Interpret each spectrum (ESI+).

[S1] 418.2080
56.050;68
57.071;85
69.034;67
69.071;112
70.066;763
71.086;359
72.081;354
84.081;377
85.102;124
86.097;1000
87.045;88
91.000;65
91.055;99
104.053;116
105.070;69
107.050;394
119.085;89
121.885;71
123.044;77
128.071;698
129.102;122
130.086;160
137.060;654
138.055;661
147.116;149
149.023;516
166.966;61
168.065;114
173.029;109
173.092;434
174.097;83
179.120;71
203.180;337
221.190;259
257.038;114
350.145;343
Peaks explained: 138.055 C7H8NO2+, 128.071 C6H10NO2+, 86.097 C5H12N+, 70.066 C4H8N+. Best ion formula, uncertain: C19H32NO9+. Estimated probability 0.77. Retention time: 416 s.

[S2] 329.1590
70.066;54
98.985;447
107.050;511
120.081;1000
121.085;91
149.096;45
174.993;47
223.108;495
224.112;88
By mass alone: 120.081 C8H10N+, 107.050 C7H7O+. Commonly read as 120.081 (phenylalanine immonium), though other structures fit. Retention time: 419 s.

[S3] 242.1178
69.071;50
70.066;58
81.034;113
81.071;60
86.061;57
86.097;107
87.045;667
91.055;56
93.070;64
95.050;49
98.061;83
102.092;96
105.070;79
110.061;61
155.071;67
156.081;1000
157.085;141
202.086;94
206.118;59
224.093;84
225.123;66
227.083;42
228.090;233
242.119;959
Assigned ions: 156.081 C11H10N+, 87.045 C4H7O2+. Likely formula C15H16NO2 ([M]+, ion C15H16NO2+). Estimated probability 0.75. Retention time: 417 s.

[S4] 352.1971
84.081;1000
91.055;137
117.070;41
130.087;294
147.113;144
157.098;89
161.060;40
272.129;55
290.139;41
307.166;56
Candidate ion formulas, none certain: C15H30NO8+ (score 0.57, explains 58%). Assuming C15H30NO8+: fragments: 161.060 C10H9O2+, 117.070 C9H9+, 91.055 C7H7+. Retention time: 418 s.

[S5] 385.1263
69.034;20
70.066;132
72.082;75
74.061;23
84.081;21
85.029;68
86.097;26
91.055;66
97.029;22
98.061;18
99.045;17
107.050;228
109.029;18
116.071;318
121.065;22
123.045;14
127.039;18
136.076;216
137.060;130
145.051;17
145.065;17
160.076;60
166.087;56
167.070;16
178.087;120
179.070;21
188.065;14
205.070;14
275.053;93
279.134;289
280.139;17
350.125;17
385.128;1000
By mass alone: 136.076 C8H10NO+, 116.071 C5H10NO2+, 107.050 C7H7O+, 91.055 C7H7+, 86.097 C5H12N+, 85.029 C4H5O2+, 74.061 C3H8NO+, 72.082 C4H10N+. Commonly read as 136.076 (tyrosine immonium), 91.055 (benzyl or tropylium), though other structures fit. Retention time: 417 s.

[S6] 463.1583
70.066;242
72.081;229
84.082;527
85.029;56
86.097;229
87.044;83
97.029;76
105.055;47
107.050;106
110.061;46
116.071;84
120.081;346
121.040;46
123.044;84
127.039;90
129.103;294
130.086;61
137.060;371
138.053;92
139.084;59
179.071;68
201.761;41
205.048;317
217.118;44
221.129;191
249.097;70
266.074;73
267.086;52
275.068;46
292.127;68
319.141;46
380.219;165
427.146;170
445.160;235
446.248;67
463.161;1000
Candidate ion formulas, none certain: C19H23N6O8+ (score 0.19, explains 78%). By mass alone: 129.103 C6H13N2O+, 127.039 C6H7O3+, 120.081 C8H10N+, 107.050 C7H7O+, 86.097 C5H12N+, 84.082 C5H10N+, 72.081 C4H10N+, 70.066 C4H8N+. Commonly read as 120.081 (phenylalanine immonium), 86.097 (leucine or isoleucine immonium), 84.082 (lysine or pipecolate immonium), though other structures fit. Retention time: 416 s.

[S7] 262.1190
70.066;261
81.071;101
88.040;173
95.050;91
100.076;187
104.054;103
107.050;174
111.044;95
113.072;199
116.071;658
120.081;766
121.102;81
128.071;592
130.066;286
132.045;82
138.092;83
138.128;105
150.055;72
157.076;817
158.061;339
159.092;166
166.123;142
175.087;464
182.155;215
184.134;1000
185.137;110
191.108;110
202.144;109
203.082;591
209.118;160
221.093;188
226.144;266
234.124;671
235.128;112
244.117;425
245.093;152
Peaks explained: 234.124 C12H16N3O2+, 157.076 C10H9N2+, 120.081 C8H10N+. Likely formula C13H15N3O3 ([M+H]+, ion C13H16N3O3+). Estimated probability 0.71. Retention time: 417 s.

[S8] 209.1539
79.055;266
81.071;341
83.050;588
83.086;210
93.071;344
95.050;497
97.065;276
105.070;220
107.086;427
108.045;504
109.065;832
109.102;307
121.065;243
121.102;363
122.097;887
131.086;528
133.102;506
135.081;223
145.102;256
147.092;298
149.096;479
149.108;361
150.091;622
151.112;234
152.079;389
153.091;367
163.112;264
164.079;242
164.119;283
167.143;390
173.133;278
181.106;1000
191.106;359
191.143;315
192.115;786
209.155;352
Main product ions: 133.102 C10H13+, 131.086 C10H11+, 109.065 C7H9O+, 83.050 C5H7O+. Ion formula C13H21O2+; adduct and structure open. May be an in-source fragment. Estimated probability 1.00. Retention time: 416 s.

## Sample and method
Organism: Cyrtopodium glutiniferum
Instrument: Q Exactive Plus
Study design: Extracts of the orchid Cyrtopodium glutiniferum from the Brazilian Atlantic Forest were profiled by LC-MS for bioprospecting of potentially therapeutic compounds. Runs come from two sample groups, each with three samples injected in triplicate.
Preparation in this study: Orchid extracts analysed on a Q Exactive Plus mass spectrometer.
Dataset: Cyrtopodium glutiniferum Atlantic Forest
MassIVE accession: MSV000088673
